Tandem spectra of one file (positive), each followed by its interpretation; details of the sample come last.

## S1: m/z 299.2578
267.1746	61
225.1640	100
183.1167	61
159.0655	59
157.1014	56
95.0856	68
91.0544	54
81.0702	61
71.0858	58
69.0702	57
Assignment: Tentative composition C18H35O3+. tR 6.0 min.

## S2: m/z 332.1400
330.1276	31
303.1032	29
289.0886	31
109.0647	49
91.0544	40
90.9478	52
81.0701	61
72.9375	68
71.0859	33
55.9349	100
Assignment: By mass alone: 109.0647 C7H9O+, 91.0544 C7H7+, 81.0701 C6H9+, 71.0859 C5H11+. Possible markers: 91.0544 (benzyl or tropylium). Formula: undetermined. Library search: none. tR 6.3 min.

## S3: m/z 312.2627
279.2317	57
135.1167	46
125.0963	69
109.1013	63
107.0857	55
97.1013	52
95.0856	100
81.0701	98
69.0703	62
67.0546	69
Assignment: By mass alone: 135.1167 C10H15+, 109.1013 C8H13+, 107.0857 C8H11+, 97.1013 C7H13+, 95.0856 C7H11+, 81.0701 C6H9+, 69.0703 C5H9+, 67.0546 C5H7+. Formula: undetermined. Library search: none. tR 6.4 min.

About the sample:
Organism or sample type: Mus musculus
MS platform: Q Exactive
Preparation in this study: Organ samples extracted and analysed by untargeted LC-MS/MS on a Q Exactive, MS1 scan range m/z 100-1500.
Material: heart
Sex: female
Study: ABX 3D Mouse Plates 22-28
Keywords: 3DMouse
Repository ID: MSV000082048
